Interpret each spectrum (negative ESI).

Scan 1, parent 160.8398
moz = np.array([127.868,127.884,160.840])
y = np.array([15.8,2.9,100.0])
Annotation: Reads as inorganic or metal-containing ion. A better scan would help confirm this. Elutes at 18 s. Energy setting: 10.4.

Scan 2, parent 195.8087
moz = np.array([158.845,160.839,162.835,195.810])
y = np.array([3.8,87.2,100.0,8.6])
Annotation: Reads as inorganic or metal-containing ion. Elutes at 230 s. Energy setting: 13.2.

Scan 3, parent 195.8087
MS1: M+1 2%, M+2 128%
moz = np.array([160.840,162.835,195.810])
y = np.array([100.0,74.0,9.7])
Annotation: Reads as inorganic or metal-containing ion. Elutes at 173 s. Energy setting: 13.2.

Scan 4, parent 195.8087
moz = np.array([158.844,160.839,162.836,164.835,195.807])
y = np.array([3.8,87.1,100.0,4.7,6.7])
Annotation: Reads as inorganic or metal-containing ion. Elutes at 17 s. Energy setting: 13.2.

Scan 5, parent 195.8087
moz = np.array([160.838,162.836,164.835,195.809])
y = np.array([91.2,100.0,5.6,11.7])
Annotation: Reads as inorganic or metal-containing ion. Elutes at 106 s. Energy setting: 13.2.

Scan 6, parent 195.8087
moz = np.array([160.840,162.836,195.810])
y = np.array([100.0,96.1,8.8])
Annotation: Reads as inorganic or metal-containing ion. Elutes at 7 s. Energy setting: 13.2.

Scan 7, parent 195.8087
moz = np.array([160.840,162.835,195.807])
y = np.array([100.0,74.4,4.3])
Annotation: Reads as inorganic or metal-containing ion. Elutes at 207 s. Energy setting: 13.2.

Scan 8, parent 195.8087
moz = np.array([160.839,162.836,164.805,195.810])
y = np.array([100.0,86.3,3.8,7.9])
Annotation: Reads as inorganic or metal-containing ion. Elutes at 263 s. Energy setting: 13.2.

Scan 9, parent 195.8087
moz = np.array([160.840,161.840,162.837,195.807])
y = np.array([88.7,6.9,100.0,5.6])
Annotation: Reads as inorganic or metal-containing ion. Elutes at 51 s. Energy setting: 13.2.

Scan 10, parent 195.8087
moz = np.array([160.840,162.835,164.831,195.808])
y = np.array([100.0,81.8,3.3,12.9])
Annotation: Reads as inorganic or metal-containing ion. Elutes at 184 s. Energy setting: 13.2.

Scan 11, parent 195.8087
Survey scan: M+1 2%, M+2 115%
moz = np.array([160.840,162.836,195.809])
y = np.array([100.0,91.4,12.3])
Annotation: Reads as inorganic or metal-containing ion. Elutes at 140 s. Energy setting: 13.2.

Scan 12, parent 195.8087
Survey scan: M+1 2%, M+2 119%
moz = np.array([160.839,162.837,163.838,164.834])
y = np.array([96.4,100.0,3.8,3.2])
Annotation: Reads as inorganic or metal-containing ion. Elutes at 218 s. Energy setting: 13.2.

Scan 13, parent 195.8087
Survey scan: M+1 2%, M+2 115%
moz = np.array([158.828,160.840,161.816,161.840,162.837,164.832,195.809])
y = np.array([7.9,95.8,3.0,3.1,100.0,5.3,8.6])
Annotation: Reads as inorganic or metal-containing ion. Elutes at 95 s. Energy setting: 13.2.

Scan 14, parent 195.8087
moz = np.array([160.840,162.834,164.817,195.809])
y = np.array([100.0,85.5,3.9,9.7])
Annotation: Reads as inorganic or metal-containing ion. Elutes at 117 s. Energy setting: 13.2.

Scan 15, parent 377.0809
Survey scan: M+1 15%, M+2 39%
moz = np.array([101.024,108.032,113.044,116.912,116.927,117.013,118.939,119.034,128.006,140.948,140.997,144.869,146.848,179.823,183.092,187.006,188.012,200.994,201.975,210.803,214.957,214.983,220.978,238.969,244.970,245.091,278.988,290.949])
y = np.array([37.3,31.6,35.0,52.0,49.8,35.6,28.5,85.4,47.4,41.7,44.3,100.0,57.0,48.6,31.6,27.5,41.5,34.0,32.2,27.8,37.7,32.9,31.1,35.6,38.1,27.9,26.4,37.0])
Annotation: Unknown. Elutes at 76 s. Energy setting: 27.7.

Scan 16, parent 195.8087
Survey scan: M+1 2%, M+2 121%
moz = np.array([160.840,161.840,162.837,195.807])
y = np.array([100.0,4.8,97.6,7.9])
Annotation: Reads as inorganic or metal-containing ion. Elutes at 252 s. Energy setting: 13.2.

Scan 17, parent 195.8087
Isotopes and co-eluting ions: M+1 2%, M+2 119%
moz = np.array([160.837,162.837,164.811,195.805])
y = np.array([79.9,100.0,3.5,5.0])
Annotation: Reads as inorganic or metal-containing ion. Elutes at 162 s. Energy setting: 13.2.

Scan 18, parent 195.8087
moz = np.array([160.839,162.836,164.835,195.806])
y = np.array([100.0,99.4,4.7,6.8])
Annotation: Reads as inorganic or metal-containing ion. Elutes at 29 s. Energy setting: 13.2.

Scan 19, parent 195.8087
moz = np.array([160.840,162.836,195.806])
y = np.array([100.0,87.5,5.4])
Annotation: Reads as inorganic or metal-containing ion. Elutes at 75 s. Energy setting: 13.2.

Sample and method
Species: Homo sapiens
Acquired on: Agilent 6550 QTOF
Study design: Case-control metabolomics of follicular fluid from women undergoing IVF, comparing women with unexplained infertility to controls whose male partners had abnormal semen parameters. Samples were analysed by HILIC and reversed-phase LC-MS/MS in positive and negative modes.
This injection: method: RPLC negative mode; material: follicular fluid; sample source: Follicular fluid; fertility status: Control
Study: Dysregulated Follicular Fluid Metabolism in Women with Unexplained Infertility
